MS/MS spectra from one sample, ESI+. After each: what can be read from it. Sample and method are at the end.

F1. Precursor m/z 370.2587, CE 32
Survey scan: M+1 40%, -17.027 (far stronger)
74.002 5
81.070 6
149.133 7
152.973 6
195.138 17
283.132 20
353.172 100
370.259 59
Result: Ion formula C20H36NO5+; adduct and structure open. Another ion of the same compound would help confirm this. Much of the strong signal is not assigned to this ion. It comes off at 10.2 min.

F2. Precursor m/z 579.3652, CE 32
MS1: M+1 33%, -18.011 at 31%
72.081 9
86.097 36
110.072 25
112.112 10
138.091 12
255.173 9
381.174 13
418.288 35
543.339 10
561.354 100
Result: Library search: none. Candidate ion formulas, none certain: C32H47N6O4+ (score 0.32, explains 71%). Precursor loses H2O to 561.354. Low-mass fragments fit 138.091 C8H12NO+, 112.112 C7H14N+, 110.072 C5H8N3+, 86.097 C5H12N+, 72.081 C4H10N+. It comes off at 10.3 min.

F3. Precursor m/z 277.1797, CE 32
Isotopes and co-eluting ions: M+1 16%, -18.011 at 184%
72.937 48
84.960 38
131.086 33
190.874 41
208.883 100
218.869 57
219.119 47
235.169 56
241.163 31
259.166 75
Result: Ion formula probably C17H25O3+. It comes off at 10.2 min.

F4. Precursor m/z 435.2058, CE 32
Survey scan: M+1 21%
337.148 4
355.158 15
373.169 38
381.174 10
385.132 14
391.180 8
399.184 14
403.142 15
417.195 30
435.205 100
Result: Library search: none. Formula: undetermined. Precursor loses H2O to 417.195, 2 H2O to 399.184, 3 H2O to 381.174. It comes off at 10.1 min.

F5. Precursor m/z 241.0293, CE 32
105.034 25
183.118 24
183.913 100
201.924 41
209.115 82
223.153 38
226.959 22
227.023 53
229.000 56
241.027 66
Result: Ion formula C12H10NaO2S+; adduct and structure open. Another ion of the same compound would help confirm this. The spectrum may be mixed. It comes off at 10.1 min.

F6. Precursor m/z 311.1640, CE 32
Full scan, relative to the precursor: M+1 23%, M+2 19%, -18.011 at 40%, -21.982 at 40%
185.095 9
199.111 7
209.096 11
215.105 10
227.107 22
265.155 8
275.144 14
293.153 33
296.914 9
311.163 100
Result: Ion formula C20H23O3+; adduct and structure open. Another ion of the same compound would help confirm this. It comes off at 10.1 min.

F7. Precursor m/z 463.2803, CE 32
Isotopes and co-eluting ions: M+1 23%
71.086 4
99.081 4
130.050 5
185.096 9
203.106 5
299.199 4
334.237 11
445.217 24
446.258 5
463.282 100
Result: Ion formula probably C25H39N2O6+. Another ion of the same compound would help confirm this. It comes off at 10.1 min.
Assigned peaks: 71.086 C5H11+ | 99.081 C6H11O+ | 130.050 C5H8NO3+ | 185.096 C13H13O+ | 203.106 C13H15O2+ | 334.237 C20H32NO3+ | 463.282 C25H39N2O6+ (precursor)

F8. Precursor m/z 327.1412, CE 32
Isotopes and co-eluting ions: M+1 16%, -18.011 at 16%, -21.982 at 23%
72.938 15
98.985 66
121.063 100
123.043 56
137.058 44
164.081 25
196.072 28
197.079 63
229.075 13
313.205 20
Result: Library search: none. Candidate ion formulas, none certain: C14H24NaO7+ (score 0.54, explains 60%). If right, neutral C14H24O7, [M+Na]+. Assuming C14H24NaO7+: fragment formulas: 197.079 C8H14NaO4+, 137.058 C6H10NaO2+, 123.043 C5H8NaO2+, 121.063 C6H10NaO+. It comes off at 10.2 min.

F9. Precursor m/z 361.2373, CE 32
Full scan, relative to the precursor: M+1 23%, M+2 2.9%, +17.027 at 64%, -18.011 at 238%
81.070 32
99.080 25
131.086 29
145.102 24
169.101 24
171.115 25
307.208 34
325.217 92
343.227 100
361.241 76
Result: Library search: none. Formula: undetermined. Precursor loses H2O to 343.227, 2 H2O to 325.217. Low-mass fragments fit 169.101 C13H13+, 145.102 C11H13+, 131.086 C10H11+, 99.080 C6H11O+, 81.070 C6H9+. It comes off at 10.1 min.

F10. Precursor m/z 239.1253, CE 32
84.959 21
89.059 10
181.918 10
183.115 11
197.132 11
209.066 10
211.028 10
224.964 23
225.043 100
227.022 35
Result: Likely siloxane background ion. The spectrum may be mixed. It comes off at 10.2 min.

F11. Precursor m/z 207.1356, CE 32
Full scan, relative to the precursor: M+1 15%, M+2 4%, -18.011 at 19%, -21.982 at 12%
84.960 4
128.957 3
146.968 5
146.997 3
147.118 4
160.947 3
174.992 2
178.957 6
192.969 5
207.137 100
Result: Ion formula probably C11H20NaO2+. Another ion of the same compound would help confirm this. It comes off at 10.2 min.

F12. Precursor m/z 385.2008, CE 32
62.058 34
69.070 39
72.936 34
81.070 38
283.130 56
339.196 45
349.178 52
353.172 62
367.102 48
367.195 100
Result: Ion formula C23H29O5+; adduct and structure open. A better scan would help confirm this. The spectrum may be mixed. It comes off at 10.2 min.

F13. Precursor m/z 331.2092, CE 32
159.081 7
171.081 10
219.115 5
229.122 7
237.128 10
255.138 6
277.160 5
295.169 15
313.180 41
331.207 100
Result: Reads as calcium adduct ion (CaC15H35N2OS+). The spectrum may be mixed. It comes off at 10.3 min.

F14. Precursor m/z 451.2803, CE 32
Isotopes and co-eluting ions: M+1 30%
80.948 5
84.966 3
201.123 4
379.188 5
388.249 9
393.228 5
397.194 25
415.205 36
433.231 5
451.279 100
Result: Ion formula C24H39N2O6+; adduct and structure open. A better scan would help confirm this. It comes off at 10.2 min.

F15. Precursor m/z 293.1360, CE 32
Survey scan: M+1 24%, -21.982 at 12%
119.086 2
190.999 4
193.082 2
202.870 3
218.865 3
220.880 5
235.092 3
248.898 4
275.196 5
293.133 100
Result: Likely inorganic or metal-containing ion. A better scan would help confirm this. It comes off at 10.3 min.

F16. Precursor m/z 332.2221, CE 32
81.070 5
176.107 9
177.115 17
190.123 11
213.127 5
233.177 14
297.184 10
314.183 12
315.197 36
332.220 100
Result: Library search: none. Candidate ion formulas, none certain: C20H30NO3+ (score 0.95, explains 78%). Assuming C20H30NO3+: peaks explained: 315.197 C20H27O3+, 297.184 C20H25O2+, 213.127 C15H17O+, 190.123 C12H16NO+, 176.107 C11H14NO+, 81.070 C6H9+. Precursor loses NH3 to 315.197. The spectrum may be mixed. It comes off at 10.3 min.

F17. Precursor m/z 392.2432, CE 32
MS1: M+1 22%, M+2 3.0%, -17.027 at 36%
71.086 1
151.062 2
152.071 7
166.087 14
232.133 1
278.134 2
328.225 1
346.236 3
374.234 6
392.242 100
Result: Likely formula C22H33NO5 ([M+H]+, ion C22H34NO5+). It comes off at 10.3 min.
Assigned peaks: 71.086 C5H11+ | 151.062 C8H9NO2+• | 152.071 C8H10NO2+ | 166.087 C9H12NO2+ | 232.133 C14H18NO2+ | 392.242 C22H34NO5+ (precursor)

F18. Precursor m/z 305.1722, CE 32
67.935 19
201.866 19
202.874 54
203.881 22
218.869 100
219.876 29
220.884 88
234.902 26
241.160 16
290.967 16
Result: Ion formula probably C16H26NaO4+. Another ion of the same compound would help confirm this. Much of the strong signal is not assigned to this ion. The spectrum may be mixed. It comes off at 10.1 min.

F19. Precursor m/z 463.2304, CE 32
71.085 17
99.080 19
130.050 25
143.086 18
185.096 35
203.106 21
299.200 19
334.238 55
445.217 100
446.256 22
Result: Likely formula C23H36O8 ([M+Na]+, ion C23H36NaO8+). The spectrum may be mixed. It comes off at 10.1 min.

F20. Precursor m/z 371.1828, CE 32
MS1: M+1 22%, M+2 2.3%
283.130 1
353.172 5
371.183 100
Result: Likely formula C20H28O5 ([M+Na]+, ion C20H28NaO5+). It comes off at 10.2 min.
Assigned peaks: 283.130 C16H20NaO3+ loss of C4H8O2 | 353.172 C20H26NaO4+ loss of H2O | 371.183 C20H28NaO5+ (precursor)
Possible structures for C20H28O5 [M+Na]+ (probability): Isocohumulone, CC(C)=CCC(=O)C1(O)C(O)=C(C(=O)C(C)C)C(=O)C1CC=C(C)C: 16% | Elisapterosin A, CC1CC2C3C(C)(C)OC4(O)C(=O)C5(O)C(C)CCC1C25C(=O)C34C: 3% | none of these: 81%

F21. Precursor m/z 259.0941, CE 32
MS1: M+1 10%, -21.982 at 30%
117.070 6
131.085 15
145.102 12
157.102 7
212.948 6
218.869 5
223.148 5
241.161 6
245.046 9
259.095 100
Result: Ion formula C13H16NaO4+; adduct and structure open. Another ion of the same compound would help confirm this. It comes off at 10.3 min.

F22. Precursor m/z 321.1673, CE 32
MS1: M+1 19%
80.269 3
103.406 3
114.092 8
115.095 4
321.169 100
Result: Ion formula probably C16H26NaO5+. A better scan would help confirm this. It comes off at 10.1 min.

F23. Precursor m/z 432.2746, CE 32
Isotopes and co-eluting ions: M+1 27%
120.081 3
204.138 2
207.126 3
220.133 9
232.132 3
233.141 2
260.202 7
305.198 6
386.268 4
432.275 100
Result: Ion formula probably C25H38NO5+. It comes off at 10.3 min.
Assigned peaks: 120.081 C8H10N+ | 204.138 C13H18NO+ | 207.126 C12H17NO2+• | 220.133 C13H18NO2+ | 232.132 C14H18NO2+ | 233.141 C14H19NO2+• | 305.198 C18H27NO3+• | 432.275 C25H38NO5+ (precursor)

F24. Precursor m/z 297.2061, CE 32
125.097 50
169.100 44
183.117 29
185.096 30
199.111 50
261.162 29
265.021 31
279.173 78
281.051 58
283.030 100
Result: Ion formula C17H29O4+; adduct and structure open. A better scan would help confirm this. The spectrum may be mixed. It comes off at 10.1 min.

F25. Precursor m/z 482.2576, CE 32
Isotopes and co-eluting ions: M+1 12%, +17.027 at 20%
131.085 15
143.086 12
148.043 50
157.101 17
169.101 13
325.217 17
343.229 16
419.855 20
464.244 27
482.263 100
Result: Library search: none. Formula: undetermined. Low-mass fragments fit 169.101 C13H13+, 157.101 C12H13+, 143.086 C11H11+, 131.085 C10H11+. It comes off at 10.2 min.

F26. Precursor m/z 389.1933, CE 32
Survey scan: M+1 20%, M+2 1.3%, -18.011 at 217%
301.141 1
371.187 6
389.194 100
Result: Ion formula probably C20H30NaO6+. A better scan would help confirm this. It comes off at 10.2 min.

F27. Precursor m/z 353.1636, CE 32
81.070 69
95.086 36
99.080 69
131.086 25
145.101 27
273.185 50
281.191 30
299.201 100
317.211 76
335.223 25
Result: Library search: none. Formula: undetermined. Low-mass fragments fit 145.101 C11H13+, 131.086 C10H11+, 99.080 C6H11O+, 95.086 C7H11+, 81.070 C6H9+. The spectrum may be mixed. It comes off at 10.1 min.

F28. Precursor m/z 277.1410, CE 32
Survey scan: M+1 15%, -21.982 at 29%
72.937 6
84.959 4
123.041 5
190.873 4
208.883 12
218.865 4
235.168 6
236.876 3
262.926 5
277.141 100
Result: Likely inorganic or metal-containing ion. It comes off at 10.3 min.

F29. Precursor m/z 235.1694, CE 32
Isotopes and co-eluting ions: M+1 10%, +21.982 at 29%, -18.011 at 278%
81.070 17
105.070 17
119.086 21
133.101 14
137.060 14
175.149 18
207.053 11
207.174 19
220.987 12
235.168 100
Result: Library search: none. Candidate ion formulas, none certain: C15H23O2+ (score 0.88, explains 67%). Assuming C15H23O2+: main product ions: 207.174 C14H23O+, 175.149 C13H19+, 137.060 C8H9O2+, 133.101 C10H13+, 119.086 C9H11+, 105.070 C8H9+, 81.070 C6H9+. Precursor loses CO to 207.174, C2H4O2 to 175.149. It comes off at 10.1 min.

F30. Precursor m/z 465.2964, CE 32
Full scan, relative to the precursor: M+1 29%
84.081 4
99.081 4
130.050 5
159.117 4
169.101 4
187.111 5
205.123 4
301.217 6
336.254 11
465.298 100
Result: Ion formula probably C25H41N2O6+. It comes off at 10.3 min.
Assigned peaks: 84.081 C5H10N+ | 99.081 C6H11O+ | 130.050 C5H8NO3+ | 159.117 C12H15+ | 169.101 C13H13+ | 187.111 C13H15O+ | 205.123 C13H17O2+ | 301.217 C20H29O2+ | 336.254 C20H34NO3+ | 465.298 C25H41N2O6+ (precursor)

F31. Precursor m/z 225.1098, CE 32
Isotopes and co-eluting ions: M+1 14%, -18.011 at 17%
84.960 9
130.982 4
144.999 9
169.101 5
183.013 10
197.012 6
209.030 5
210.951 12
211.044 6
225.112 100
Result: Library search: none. Formula: undetermined. It comes off at 10.3 min.

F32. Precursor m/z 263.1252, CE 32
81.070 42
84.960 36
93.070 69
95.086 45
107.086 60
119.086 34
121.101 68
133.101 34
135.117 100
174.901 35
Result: Likely inorganic or metal-containing ion. A better scan would help confirm this. The spectrum may be mixed. It comes off at 10.3 min.

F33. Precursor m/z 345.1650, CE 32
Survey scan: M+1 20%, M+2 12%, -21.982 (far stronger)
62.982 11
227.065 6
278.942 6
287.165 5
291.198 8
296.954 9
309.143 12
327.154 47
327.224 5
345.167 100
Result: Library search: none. Formula: undetermined. Precursor loses H2O to 327.154, 2 H2O to 309.143. It comes off at 10.1 min.

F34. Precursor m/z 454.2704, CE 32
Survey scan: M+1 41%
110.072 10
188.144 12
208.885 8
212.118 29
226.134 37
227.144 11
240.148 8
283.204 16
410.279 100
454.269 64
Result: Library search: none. Candidate ion formulas, none certain: C26H36N3O4+ (score 0.77, explains 79%). If right, neutral C26H35N3O4, [M+H]+. Assuming C26H36N3O4+: main product ions: 410.279 C25H36N3O2+, 227.144 C16H19O+, 226.134 C14H16N3+, 212.118 C13H14N3+, 188.144 C13H18N+, 110.072 C5H8N3+. It comes off at 10.3 min.

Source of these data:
MS platform: Thermo Q Exactive HF-X Orbitrap
Study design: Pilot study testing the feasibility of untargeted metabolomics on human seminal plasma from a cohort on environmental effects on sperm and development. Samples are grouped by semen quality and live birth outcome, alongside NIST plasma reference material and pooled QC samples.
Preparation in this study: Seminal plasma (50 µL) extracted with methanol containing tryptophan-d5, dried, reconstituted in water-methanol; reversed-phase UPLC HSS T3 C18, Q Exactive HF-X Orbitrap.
Run type: pooled QC
This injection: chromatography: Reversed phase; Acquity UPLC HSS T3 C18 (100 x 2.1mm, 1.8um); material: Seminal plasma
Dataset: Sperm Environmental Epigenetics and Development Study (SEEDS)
